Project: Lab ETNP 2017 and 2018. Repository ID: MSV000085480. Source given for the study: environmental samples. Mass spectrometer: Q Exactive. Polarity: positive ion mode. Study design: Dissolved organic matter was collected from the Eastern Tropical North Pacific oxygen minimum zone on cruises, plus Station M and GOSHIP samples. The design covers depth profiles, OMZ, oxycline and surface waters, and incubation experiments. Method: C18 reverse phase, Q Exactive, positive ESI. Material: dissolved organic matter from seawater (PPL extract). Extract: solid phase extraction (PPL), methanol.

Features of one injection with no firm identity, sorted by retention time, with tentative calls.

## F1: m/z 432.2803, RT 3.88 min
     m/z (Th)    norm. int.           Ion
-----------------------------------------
      415.254            20  C18H39O10+
      397.156             3
      379.141             4
      177.112            20    C8H17O4+
      133.086            73    C6H13O3+
      131.070             3
      107.070             3
       89.060           100     C4H9O2+
       87.044             6     C4H7O2+
Call: [M+NH4]+ of C18H38O10, probably Nonaethylene glycol, OCCOCCOCCOCCOCCOCCOCCOCCOCCO. Likely class: Organooxygen compounds.
Candidates for C18H38O10 [M+NH4]+, with the chance of each: Nonaethylene glycol, OCCOCCOCCOCCOCCOCCOCCOCCOCCO (0.86); none of these (0.14)

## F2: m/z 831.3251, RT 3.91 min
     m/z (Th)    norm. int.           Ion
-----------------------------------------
      799.300             7 C33H47N6O17+
      353.137             6
      273.109            14
      269.113            18 C12H17N2O5+
      255.098            45
      241.082            17 C10H13N2O5+
      227.103            16 C10H15N2O4+
      210.076            29  C10H12NO4+
      196.060             7   C9H10NO4+
      195.077            12  C9H11N2O3+
      182.081            62   C9H12NO3+
      168.066             9   C8H10NO3+
      161.092            11  C6H13N2O3+
      150.055            44    C8H8NO2+
      144.066           100   C6H10NO3+
      130.050            13    C5H8NO3+
      122.060            19     C7H8NO+
       84.044            33     C4H6NO+
Call: Best ion formula, uncertain: C34H51N6O18+.

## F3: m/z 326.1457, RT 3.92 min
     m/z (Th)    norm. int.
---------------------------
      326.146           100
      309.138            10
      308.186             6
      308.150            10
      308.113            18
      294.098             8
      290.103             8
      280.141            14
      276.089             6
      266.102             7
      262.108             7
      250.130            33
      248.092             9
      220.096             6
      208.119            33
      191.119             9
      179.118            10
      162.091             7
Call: Mass differences fit CH2O2 to 280.141. Low-mass fragments fit 162.091 C10H12NO+.

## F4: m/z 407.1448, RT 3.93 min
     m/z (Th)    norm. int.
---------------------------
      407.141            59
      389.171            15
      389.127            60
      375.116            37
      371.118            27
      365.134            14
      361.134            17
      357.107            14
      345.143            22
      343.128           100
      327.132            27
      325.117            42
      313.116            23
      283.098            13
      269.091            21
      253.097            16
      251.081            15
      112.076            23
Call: Mass differences fit C2H2O to 365.134, CH2O2 + H2O to 343.128. Low-mass fragments fit 112.076 C6H10NO+.

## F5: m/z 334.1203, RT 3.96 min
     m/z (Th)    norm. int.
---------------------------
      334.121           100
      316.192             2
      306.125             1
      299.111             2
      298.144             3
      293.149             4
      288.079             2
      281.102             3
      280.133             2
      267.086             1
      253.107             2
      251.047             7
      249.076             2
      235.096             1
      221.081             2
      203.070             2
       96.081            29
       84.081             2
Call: Probably not a sample metabolite as such: calcium adduct ion, CaC15H22N2O4+.

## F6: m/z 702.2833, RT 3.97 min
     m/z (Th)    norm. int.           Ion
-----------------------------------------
      670.254            16
      370.162            10 C16H24N3O7+
      287.124             8 C12H19N2O6+
      273.108            10 C11H17N2O6+
      270.098             8
      269.113            23 C12H17N2O5+
      255.097            47 C11H15N2O5+
      227.102            24 C10H15N2O4+
      210.076            29  C10H12NO4+
      209.092            10 C10H13N2O3+
      195.077            12  C9H11N2O3+
      182.081            79   C9H12NO3+
      168.066            11   C8H10NO3+
      161.092            15  C6H13N2O3+
      150.055            46    C8H8NO2+
      144.065           100   C6H10NO3+
      122.060            21     C7H8NO+
       84.044            32     C4H6NO+
Call: Best ion formula, uncertain: C29H44N5O15+.

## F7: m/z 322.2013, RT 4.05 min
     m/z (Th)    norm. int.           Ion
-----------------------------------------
      322.202           100 C18H28NO4+ precursor
      304.191            12  C18H26NO3+
      304.156             3
      304.120             3
      290.140             4
      290.104             2
      276.126             2
      262.108             1
      260.201             1   C17H26NO+
      258.114             1
      248.129             1  C14H18NO3+
      244.096             1
      216.103             1
      189.091             1   C12H13O2+
      176.144             1    C12H18N+
      145.101             1     C11H13+
      137.096             1     C9H13O+
       95.049             1      C6H7O+
Call: Best ion formula, uncertain: C18H28NO4+.
Candidates for C18H27NO4 [M+H]+, with the chance of each: CC12CCC3C(CCC(=O)C3(C)CCC(=O)O)C1CCC(=O)N2 (0.10); none of these (0.90)

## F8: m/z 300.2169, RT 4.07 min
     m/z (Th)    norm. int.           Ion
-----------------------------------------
      300.217           100 C16H30NO4+ precursor
      283.117             3
      282.206             6  C16H28NO3+
      282.171             3
      282.125             4
      268.191             3  C15H26NO3+
      268.118             7
      265.107             3
      264.196             6  C16H26NO2+
      250.108             2
      240.123             2
      222.113             4
      217.086             3
      161.096             2    C11H13O+
      124.112            19     C8H14N+
      121.029             3     C7H5O2+
      113.060             4     C6H9O2+
       96.081             5     C6H10N+
Call: Ion formula C16H30NO4+; adduct and structure open. This scan alone may not settle the call.
Candidates for C16H29NO4 [M+H]+, with the chance of each: COC1C2CC(C(C)(C)O)OC2N(C)C2C(O)CCCC12 (0.16); C=CCC(CO)CC1COC(C)(C)N1C(=O)OC(C)(C)C (0.09); none of these (0.75)
